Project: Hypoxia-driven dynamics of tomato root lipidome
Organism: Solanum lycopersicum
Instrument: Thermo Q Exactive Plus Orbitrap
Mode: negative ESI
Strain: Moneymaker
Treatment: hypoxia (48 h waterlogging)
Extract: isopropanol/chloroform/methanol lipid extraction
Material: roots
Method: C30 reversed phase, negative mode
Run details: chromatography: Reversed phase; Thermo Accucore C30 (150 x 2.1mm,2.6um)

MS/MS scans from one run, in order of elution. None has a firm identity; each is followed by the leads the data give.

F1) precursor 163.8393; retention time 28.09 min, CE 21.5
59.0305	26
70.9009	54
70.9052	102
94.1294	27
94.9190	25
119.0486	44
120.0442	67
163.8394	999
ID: Likely inorganic or metal-containing ion. A better scan would help confirm this.

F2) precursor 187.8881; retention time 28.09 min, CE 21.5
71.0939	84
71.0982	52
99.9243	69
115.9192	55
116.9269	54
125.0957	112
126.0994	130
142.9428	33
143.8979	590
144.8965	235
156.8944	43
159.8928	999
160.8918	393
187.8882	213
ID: Likely inorganic or metal-containing ion.

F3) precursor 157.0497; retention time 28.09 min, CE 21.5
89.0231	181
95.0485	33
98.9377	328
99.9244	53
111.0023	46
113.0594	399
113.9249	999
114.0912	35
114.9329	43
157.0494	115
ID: Likely inorganic or metal-containing ion. A better scan would help confirm this. The spectrum may be mixed.

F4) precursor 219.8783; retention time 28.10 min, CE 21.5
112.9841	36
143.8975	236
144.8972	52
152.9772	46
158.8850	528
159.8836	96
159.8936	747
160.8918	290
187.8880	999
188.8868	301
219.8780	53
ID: Likely inorganic or metal-containing ion.

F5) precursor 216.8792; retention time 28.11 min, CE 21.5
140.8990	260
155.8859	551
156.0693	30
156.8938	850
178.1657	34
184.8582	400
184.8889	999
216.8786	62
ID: Likely inorganic or metal-containing ion.

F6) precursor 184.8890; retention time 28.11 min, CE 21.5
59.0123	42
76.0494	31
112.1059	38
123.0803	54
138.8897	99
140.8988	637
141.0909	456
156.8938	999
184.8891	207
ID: Mass differences fit CO to 156.8938, CO2 to 140.8988. The spectrum may be mixed.

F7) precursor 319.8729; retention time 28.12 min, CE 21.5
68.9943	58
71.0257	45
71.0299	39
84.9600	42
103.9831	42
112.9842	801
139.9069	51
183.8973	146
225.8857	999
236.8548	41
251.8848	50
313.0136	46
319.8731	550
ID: Likely inorganic or metal-containing ion.

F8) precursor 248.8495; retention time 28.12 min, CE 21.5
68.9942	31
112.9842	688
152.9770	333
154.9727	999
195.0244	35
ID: Likely inorganic or metal-containing ion. The spectrum may be mixed.

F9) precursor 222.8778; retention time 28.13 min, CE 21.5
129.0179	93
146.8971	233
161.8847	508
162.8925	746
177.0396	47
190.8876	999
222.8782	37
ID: Likely inorganic or metal-containing ion.

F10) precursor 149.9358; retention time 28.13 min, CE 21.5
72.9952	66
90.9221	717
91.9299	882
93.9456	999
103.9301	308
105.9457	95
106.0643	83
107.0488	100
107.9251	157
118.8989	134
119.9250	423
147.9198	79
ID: Likely inorganic or metal-containing ion.

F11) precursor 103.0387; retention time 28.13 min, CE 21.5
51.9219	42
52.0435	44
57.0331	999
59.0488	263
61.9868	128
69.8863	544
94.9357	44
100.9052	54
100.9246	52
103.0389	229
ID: Mass differences fit CO2 to 59.0488, CH2O2 to 57.0331.

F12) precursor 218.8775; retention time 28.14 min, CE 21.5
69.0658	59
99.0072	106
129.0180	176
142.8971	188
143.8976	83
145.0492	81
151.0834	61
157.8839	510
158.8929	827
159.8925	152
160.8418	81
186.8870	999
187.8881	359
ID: Likely inorganic or metal-containing ion.

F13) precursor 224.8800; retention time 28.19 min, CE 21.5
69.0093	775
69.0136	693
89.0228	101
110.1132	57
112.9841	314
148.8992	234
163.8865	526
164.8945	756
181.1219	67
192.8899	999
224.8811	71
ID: Likely inorganic or metal-containing ion.

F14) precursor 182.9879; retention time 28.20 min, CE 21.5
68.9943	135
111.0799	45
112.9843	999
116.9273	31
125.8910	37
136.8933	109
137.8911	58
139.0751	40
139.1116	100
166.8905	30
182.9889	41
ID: Likely inorganic or metal-containing ion. The spectrum may be mixed.

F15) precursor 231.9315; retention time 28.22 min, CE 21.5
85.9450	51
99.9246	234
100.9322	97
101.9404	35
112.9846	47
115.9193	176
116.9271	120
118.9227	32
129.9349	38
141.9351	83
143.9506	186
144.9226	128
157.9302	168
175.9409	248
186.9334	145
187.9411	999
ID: Likely inorganic or metal-containing ion.

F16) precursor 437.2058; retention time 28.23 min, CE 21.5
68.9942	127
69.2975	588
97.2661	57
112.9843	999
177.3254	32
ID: Tentative composition C23H30N2NaO5-. Another ion of the same compound would help confirm this.
